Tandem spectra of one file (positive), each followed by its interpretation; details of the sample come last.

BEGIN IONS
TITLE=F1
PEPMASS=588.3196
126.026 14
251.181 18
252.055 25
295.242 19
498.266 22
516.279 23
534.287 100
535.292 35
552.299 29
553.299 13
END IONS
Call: Tentative composition C29H50NO9S+. Class: Steroids and steroid derivatives. Estimated probability 0.89. Elutes at 4.5 min.
Peak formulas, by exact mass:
  m/z 552.299 C29H46NO7S+ (loss of 2 H2O)
  m/z 534.287 C29H44NO6S+ (loss of 3 H2O)
  m/z 516.279 C29H42NO5S+ (loss of H8O4)
  m/z 252.055 C8H14NO6S+

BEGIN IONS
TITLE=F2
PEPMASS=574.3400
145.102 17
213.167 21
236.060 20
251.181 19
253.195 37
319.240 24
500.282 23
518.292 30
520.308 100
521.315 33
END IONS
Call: [M+H]+ of C29H51NO8S; probably CC(CCC(O)C(C)C(=O)NCCS(=O)(=O)O)C1CCC2C3C(O)CC4CC(O)CCC4(C)C3CC(O)C12C or a near isomer. Class: Steroids and steroid derivatives. A better scan would help confirm this. Estimated probability 0.88. Elutes at 4.6 min.
Peak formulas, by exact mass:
  m/z 521.315 C26H49O8S+ (loss of C3H3N)
  m/z 520.308 C29H46NO5S+ (loss of 3 H2O)
  m/z 253.195 C19H25+
  m/z 236.060 C8H14NO5S+
  m/z 213.167 C13H25S+
  m/z 145.102 C11H13+

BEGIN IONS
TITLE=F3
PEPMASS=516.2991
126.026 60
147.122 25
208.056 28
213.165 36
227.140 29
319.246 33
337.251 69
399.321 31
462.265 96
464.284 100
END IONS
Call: Ion formula C26H46NO7S+; adduct and structure open. Class: Steroids and steroid derivatives. Estimated probability 0.98. Elutes at 4.8 min.
Peak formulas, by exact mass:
  m/z 462.265 C26H40NO4S+ (loss of 3 H2O)
  m/z 337.251 C24H33O+

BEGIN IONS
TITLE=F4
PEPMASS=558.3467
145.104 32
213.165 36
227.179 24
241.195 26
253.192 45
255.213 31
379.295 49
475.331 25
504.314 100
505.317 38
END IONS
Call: Tentatively CC(CCCC(C)C1CCC2C3C(O)CC4CC(O)CCC4(C)C3CC(O)C12C)C(=O)NCCS(=O)(=O)O or a related isomer (C29H51NO7S, [M+H]+). Class: Steroids and steroid derivatives. Estimated probability 0.52. Elutes at 4.9 min.
Peak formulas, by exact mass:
  m/z 504.314 C29H46NO4S+ (loss of 3 H2O)
  m/z 241.195 C18H25+
  m/z 227.179 C17H23+
  m/z 145.104 C8H17S+
Structure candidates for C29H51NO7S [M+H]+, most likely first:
  CC(CCCC(C)C1CCC2C3C(O)CC4CC(O)CCC4(C)C3CC(O)C12C)C(=O)NCCS(=O)(=O)O (0.44)
  not listed (0.56)

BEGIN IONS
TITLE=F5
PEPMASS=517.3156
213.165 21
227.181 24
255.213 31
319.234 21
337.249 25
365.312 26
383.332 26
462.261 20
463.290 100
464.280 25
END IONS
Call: Likely formula C27H48O7S ([M+H]+, ion C27H49O7S+). Class: Steroids and steroid derivatives. A better scan would help confirm this. Estimated probability 0.88. Elutes at 5.4 min.
Peak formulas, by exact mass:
  m/z 463.290 C27H43O4S+ (loss of 3 H2O)
  m/z 383.332 C24H47OS+
  m/z 227.181 C14H27S+

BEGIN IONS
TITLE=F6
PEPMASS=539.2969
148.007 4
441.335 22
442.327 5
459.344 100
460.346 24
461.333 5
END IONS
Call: Likely formula C27H48O7S ([M+Na]+, ion C27H48NaO7S+). Class: Steroids and steroid derivatives. Estimated probability 0.83. Elutes at 5.4 min.
Peak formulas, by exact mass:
  m/z 459.344 C27H48NaO4+ (loss of SO3)
  m/z 441.335 C27H46NaO3+ (loss of H2O4S)

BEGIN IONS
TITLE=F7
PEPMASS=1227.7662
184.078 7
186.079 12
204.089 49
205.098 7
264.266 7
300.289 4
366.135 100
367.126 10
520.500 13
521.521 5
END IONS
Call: Tentatively CCCCCCCCCCCCCC=CC(O)C(COC1OC(CO)C(OC2OC(CO)C(OC3OC(CO)C(O)C(O)C3NC(C)=O)C(OC3OC(CO)C(O)C(O)C3O)C2O)C(O)C1O)NC(=O)CCCCCCCCCCCCCCC or a related isomer (C60H110N2O23, [M+H]+). A better scan would help confirm this. Estimated probability 0.51. Elutes at 7.8 min.
Peak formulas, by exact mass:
  m/z 366.135 C21H20NO5+
  m/z 264.266 C18H34N+
  m/z 205.098 C11H13N2O2+

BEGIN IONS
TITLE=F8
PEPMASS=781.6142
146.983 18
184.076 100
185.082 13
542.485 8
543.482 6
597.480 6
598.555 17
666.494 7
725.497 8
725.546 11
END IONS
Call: Ion formula C43H87N2NaO6P+; adduct and structure open. Class: Sphingolipids. A better scan would help confirm this. Estimated probability 0.94. Elutes at 7.9 min.
Peak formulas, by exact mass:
  m/z 184.076 C12H10NO+

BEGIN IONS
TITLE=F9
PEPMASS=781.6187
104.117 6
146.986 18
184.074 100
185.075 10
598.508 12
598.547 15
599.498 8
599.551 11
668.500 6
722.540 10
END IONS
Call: Likely formula C45H85N2O6P ([M+H]+, ion C45H86N2O6P+). Estimated probability 0.76. Elutes at 8.0 min.
Peak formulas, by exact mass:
  m/z 668.500 C38H71NO6P+

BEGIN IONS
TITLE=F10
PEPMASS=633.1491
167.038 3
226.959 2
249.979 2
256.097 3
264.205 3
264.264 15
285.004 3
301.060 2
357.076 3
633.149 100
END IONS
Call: Likely siloxane background ion. A better scan would help confirm this. Estimated probability 0.93. Elutes at 8.1 min.

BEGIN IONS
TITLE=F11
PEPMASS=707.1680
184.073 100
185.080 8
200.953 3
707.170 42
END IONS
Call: Likely siloxane background ion. A better scan would help confirm this. Estimated probability 0.93. Elutes at 8.5 min.

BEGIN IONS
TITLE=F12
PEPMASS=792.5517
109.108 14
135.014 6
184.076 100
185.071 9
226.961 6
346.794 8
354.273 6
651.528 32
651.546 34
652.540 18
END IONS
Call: Tentative composition C45H79NO8P+. Class: Glycerophospholipids. Estimated probability 0.75. Elutes at 8.5 min.
Peak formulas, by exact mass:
  m/z 652.540 C39H75NO4P+
  m/z 651.546 C40H76O4P+
  m/z 354.273 C17H41NO4P+
  m/z 184.076 C12H10NO+

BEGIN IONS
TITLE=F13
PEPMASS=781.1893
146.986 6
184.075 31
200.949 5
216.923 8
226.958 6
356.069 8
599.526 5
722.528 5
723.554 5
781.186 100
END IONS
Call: Likely siloxane background ion. A better scan would help confirm this. Estimated probability 0.93. Elutes at 8.9 min.

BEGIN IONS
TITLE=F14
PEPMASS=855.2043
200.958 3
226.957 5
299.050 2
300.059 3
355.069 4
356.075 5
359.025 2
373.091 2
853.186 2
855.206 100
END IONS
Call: Tentative composition C42H40NaO18+. A better scan would help confirm this. Estimated probability 0.74. Elutes at 9.2 min.

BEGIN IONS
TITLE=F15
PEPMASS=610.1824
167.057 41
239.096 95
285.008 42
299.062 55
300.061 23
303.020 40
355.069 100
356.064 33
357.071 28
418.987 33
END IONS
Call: Likely siloxane background ion. A better scan would help confirm this. Estimated probability 0.93. Elutes at 9.7 min.

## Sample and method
Source given for the study: animalia
Acquired on: maXis
Preparation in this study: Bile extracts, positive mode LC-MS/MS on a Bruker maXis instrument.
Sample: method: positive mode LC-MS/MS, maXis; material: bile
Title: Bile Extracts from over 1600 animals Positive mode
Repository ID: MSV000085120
